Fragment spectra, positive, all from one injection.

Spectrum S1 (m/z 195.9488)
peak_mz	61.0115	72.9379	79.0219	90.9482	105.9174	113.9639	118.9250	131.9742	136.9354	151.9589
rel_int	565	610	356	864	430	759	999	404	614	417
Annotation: Likely inorganic or metal-containing ion. Elutes at 3.2 min.

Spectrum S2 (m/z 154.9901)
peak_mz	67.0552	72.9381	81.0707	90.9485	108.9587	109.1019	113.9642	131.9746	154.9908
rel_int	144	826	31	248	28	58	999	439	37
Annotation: Likely inorganic or metal-containing ion. Elutes at 3.2 min.

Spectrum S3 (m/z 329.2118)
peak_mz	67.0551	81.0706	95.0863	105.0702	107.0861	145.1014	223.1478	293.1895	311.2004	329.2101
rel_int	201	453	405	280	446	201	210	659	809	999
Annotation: By mass alone: 145.1014 C11H13+, 107.0861 C8H11+, 105.0702 C8H9+, 95.0863 C7H11+, 81.0706 C6H9+, 67.0551 C5H7+. No confident formula. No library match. Elutes at 3.2 min.

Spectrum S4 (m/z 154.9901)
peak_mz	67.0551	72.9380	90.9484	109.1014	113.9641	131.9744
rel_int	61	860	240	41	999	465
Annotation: Likely inorganic or metal-containing ion. Elutes at 3.3 min.

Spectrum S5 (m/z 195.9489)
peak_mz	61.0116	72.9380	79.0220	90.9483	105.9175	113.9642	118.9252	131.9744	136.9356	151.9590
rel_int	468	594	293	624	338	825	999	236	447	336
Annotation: Likely inorganic or metal-containing ion. Elutes at 3.3 min.

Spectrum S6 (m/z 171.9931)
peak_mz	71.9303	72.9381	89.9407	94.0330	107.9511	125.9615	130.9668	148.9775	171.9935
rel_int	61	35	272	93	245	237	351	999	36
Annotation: Likely inorganic or metal-containing ion. Elutes at 3.3 min.

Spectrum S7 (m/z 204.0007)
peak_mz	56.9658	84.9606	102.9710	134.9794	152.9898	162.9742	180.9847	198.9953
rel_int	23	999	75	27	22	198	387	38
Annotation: Likely inorganic or metal-containing ion. Elutes at 3.3 min.

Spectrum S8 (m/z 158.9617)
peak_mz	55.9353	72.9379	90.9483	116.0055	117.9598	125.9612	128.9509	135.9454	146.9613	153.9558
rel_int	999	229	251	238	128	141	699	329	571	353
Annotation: Likely inorganic or metal-containing ion. Elutes at 3.3 min.

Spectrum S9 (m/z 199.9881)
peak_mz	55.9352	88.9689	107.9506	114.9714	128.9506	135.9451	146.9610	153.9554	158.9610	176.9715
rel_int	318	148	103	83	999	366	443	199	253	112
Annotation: Likely inorganic or metal-containing ion. Elutes at 3.3 min.

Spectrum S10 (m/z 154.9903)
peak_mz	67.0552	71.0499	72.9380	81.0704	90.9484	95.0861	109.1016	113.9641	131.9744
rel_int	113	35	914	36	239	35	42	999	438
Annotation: Likely inorganic or metal-containing ion. Elutes at 3.4 min.

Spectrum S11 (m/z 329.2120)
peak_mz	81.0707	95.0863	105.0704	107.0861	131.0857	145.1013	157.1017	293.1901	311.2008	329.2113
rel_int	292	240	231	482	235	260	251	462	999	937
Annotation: By mass alone: 157.1017 C12H13+, 145.1013 C11H13+, 131.0857 C10H11+, 107.0861 C8H11+, 105.0704 C8H9+, 95.0863 C7H11+, 81.0707 C6H9+. No confident formula. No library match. Elutes at 3.4 min.

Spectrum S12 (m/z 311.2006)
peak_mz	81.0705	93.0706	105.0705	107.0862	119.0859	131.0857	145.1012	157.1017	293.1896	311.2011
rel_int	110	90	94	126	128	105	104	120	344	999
assignment	C6H9+	C7H9+	C8H9+	C8H11+	C9H11+	C10H11+	C11H13+	C12H13+	-	C21H27O2+ precursor
Annotation: Ion formula C21H27O2+; adduct and structure open. Elutes at 3.4 min.

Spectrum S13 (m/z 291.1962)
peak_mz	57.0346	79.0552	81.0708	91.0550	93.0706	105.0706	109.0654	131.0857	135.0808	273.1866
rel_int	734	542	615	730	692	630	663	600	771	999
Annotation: Mass differences fit H2O to 273.1866. By mass alone: 135.0808 C9H11O+, 131.0857 C10H11+, 109.0654 C7H9O+, 105.0706 C8H9+, 93.0706 C7H9+, 91.0550 C7H7+, 81.0708 C6H9+, 79.0552 C6H7+. No confident formula. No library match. Elutes at 3.4 min.

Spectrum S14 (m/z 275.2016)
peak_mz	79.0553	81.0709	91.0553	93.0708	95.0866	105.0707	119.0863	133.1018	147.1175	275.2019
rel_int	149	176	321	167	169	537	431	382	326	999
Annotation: By mass alone: 147.1175 C11H15+, 119.0863 C9H11+, 105.0707 C8H9+, 95.0866 C7H11+, 93.0708 C7H9+, 91.0553 C7H7+, 81.0709 C6H9+. No confident formula. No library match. Elutes at 3.4 min.

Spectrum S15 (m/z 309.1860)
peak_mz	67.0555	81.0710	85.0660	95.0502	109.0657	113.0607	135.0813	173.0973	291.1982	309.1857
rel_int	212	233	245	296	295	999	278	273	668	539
assignment	-	C6H9+	C5H9O+	C6H7O+	C7H9O+	C6H9O2+	C9H11O+	C12H13O+	-	C21H25O2+ precursor
Annotation: Tentative composition C21H25O2+. Elutes at 3.4 min.
Ranked candidates for C21H24O2 [M+H]+: Tosagestin, C#CC1(O)C=CC2C3CCC4=CC(=O)CCC4C3C(=C)CC21C (0.25); not listed (0.75)

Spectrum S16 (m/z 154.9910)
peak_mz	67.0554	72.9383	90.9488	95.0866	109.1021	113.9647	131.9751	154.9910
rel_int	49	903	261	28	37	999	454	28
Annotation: Likely inorganic or metal-containing ion. Elutes at 3.4 min.

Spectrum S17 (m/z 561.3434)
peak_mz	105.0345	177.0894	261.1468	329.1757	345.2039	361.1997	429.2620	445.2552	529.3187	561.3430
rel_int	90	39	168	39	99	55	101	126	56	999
assignment	C7H5O+	C9H14NaO2+	C14H22NaO3+	-	C19H30NaO4+	C19H30NaO5+	C24H38NaO5+	-	-	C30H50NaO8+ precursor
Annotation: Tentative composition C30H50NaO8+. Elutes at 3.5 min.

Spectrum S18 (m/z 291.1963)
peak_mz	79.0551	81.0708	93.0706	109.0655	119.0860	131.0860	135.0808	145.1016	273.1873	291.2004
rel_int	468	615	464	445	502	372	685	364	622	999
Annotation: Mass differences fit H2O to 273.1873. By mass alone: 145.1016 C11H13+, 135.0808 C9H11O+, 131.0860 C10H11+, 119.0860 C9H11+, 109.0655 C7H9O+, 93.0706 C7H9+, 81.0708 C6H9+, 79.0551 C6H7+. No confident formula. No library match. Elutes at 3.5 min.

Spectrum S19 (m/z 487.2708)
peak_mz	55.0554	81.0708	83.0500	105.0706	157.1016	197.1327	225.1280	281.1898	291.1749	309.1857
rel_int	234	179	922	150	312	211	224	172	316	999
assignment	C4H7+	C6H9+	C5H7O+	C8H9+	C12H13+	C15H17+	C16H17O+	C20H25O+	C21H23O+	C21H25O2+
Annotation: Tentative composition C28H39O7+. Elutes at 3.5 min.

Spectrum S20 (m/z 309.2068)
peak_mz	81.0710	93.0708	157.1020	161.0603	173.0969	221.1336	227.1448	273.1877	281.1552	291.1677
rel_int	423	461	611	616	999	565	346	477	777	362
assignment	C6H9+	C7H9+	C12H13+	C10H9O2+	-	C17H17+ (loss of CH12O4)	C16H19O+ (loss of C2H10O3)	-	-	-
Annotation: Ion formula C18H29O4+; adduct and structure open. Elutes at 3.5 min.

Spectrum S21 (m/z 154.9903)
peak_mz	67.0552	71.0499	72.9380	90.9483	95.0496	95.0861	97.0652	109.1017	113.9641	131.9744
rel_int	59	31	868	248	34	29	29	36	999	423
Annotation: Likely inorganic or metal-containing ion. Elutes at 3.5 min.

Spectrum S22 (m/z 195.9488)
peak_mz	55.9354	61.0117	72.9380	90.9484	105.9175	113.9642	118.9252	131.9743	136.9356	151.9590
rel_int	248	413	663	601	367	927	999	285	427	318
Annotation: Likely inorganic or metal-containing ion. Elutes at 3.5 min.

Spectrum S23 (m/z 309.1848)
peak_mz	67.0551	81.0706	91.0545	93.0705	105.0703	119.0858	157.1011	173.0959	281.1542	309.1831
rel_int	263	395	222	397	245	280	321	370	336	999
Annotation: Mass differences fit C2H4 to 281.1542. By mass alone: 157.1011 C12H13+, 119.0858 C9H11+, 105.0703 C8H9+, 93.0705 C7H9+, 91.0545 C7H7+, 81.0706 C6H9+, 67.0551 C5H7+. No confident formula. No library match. Elutes at 3.5 min.

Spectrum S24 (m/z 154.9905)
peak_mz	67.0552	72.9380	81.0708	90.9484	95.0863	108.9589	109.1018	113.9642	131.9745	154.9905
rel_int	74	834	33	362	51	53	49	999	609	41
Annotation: Likely inorganic or metal-containing ion. Elutes at 3.6 min.

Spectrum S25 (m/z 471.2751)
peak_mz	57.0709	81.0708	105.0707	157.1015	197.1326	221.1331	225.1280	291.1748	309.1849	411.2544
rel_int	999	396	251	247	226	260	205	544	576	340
assignment	C4H9+	C6H9+	C8H9+	C12H13+	C15H17+	C17H17+	C16H17O+	C21H23O+	C21H25O2+	C26H35O4+ (loss of C2H4O2)
Annotation: Tentative composition C28H39O6+. Likely class: Steroids and steroid derivatives. Elutes at 3.6 min.

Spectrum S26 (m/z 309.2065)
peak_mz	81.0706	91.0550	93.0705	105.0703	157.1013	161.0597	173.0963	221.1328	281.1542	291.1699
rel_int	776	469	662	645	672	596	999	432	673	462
assignment	C6H9+	C7H7+	C7H9+	C8H9+	C12H13+	C10H9O2+	-	C17H17+ (loss of CH12O4)	-	-
Annotation: Ion formula C18H29O4+; adduct and structure open. Elutes at 3.6 min.

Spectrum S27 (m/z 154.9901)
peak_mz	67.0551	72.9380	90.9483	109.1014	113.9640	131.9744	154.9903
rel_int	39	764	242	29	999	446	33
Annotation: Likely inorganic or metal-containing ion. Elutes at 3.6 min.

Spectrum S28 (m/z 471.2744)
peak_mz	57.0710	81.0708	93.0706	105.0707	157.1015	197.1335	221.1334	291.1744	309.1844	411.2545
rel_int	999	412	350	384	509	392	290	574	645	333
assignment	C4H9+	C6H9+	C7H9+	C8H9+	C12H13+	C15H17+	C17H17+	C21H23O+	-	C26H35O4+ (loss of C2H4O2)
Annotation: Tentative composition C28H39O6+. Elutes at 3.6 min.

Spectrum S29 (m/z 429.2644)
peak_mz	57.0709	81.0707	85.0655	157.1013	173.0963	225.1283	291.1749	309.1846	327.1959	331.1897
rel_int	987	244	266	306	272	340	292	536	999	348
assignment	C4H9+	C6H9+	C5H9O+	C12H13+	C12H13O+	C16H17O+	-	C21H25O2+	C21H27O3+	-
Annotation: Tentative composition C26H37O5+. Elutes at 3.6 min.

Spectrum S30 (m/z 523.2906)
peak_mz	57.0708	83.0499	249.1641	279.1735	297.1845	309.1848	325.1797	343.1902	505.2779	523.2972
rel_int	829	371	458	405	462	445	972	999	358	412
assignment	C4H9+	C5H7O+	C19H21+	-	-	-	-	C21H27O4+	-	C28H43O9+ precursor
Annotation: Tentative composition C28H43O9+. Elutes at 3.6 min.

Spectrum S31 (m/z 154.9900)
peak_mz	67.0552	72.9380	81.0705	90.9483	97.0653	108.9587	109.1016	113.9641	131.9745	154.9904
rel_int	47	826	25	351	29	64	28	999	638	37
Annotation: Likely inorganic or metal-containing ion. Elutes at 3.7 min.

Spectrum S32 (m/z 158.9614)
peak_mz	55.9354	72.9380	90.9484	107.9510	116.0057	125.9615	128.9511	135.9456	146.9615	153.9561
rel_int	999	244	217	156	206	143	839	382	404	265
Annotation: Likely inorganic or metal-containing ion. Elutes at 3.7 min.

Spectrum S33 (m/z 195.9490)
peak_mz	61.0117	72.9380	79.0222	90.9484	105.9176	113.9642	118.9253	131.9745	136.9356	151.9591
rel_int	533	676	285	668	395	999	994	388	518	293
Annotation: Likely inorganic or metal-containing ion. Elutes at 3.7 min.

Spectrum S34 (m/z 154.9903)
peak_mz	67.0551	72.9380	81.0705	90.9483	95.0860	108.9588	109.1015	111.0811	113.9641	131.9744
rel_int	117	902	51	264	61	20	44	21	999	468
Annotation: Likely inorganic or metal-containing ion. Elutes at 3.7 min.

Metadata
Source: Marsdenia verrucosa
Acquired on: Q Exactive
Sample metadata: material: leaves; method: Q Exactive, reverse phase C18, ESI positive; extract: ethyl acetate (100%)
Dataset: sdiv ecometabolomics toydataset
